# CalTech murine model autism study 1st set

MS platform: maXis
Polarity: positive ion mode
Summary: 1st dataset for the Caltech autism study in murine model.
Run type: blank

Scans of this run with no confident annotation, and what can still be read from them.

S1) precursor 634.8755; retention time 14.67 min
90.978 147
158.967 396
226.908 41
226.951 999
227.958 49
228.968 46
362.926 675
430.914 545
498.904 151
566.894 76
Likely inorganic or metal-containing ion. Estimated probability 0.80.

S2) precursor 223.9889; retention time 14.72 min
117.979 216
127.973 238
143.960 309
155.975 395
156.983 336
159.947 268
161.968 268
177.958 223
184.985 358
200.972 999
Likely inorganic or metal-containing ion. Estimated probability 0.80.

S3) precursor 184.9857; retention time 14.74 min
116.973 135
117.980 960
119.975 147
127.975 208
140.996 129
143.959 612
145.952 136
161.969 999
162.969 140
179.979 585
Likely inorganic or metal-containing ion. Estimated probability 0.80.

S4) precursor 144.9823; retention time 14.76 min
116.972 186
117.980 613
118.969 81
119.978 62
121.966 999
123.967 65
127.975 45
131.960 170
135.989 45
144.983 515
Likely inorganic or metal-containing ion. Estimated probability 0.80.

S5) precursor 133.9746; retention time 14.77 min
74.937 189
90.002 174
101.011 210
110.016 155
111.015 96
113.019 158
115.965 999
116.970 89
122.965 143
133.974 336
Likely inorganic or metal-containing ion. Estimated probability 0.80.

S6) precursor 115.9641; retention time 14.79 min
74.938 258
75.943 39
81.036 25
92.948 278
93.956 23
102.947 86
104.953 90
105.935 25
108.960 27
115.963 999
Likely inorganic or metal-containing ion. Estimated probability 0.80.

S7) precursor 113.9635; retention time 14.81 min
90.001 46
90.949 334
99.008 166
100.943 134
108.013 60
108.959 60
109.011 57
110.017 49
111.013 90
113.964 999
Reads as iron adduct ion (FeC2H4NO+). A better scan would help confirm this. Estimated probability 0.95.

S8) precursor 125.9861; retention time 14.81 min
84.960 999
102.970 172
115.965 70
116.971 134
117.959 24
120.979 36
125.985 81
Likely inorganic or metal-containing ion. Estimated probability 0.80.

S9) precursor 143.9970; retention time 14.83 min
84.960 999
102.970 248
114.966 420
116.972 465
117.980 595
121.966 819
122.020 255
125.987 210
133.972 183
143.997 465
Likely inorganic or metal-containing ion. Estimated probability 0.80.

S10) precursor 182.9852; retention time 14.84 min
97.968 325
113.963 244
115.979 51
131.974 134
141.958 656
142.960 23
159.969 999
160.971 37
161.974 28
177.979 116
Likely inorganic or metal-containing ion. Estimated probability 0.80.

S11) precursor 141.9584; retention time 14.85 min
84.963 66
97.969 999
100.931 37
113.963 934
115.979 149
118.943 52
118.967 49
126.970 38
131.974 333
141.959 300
Likely inorganic or metal-containing ion. Estimated probability 0.80.

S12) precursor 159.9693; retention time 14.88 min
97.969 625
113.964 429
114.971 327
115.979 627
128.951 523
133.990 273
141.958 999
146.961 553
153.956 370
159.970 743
Likely inorganic or metal-containing ion. Estimated probability 0.80.

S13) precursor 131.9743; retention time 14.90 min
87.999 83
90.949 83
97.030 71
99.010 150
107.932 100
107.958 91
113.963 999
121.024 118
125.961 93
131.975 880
Reads as iron adduct ion (FeC2H6NO2+). A better scan would help confirm this. Estimated probability 0.92.

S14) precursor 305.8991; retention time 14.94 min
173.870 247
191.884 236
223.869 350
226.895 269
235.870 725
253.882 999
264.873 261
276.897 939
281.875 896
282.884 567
Likely inorganic or metal-containing ion. A better scan would help confirm this. Estimated probability 0.77.

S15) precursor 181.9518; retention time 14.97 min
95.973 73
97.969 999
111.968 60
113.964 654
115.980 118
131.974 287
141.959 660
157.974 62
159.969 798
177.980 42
Likely inorganic or metal-containing ion. Estimated probability 0.80.

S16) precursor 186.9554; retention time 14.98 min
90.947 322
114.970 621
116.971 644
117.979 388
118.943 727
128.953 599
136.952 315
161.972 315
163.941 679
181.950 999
Likely inorganic or metal-containing ion. A better scan would help confirm this. Estimated probability 0.77.

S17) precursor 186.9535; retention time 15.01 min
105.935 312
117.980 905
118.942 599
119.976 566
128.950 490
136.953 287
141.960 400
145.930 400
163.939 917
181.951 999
Likely inorganic or metal-containing ion. Estimated probability 0.80.
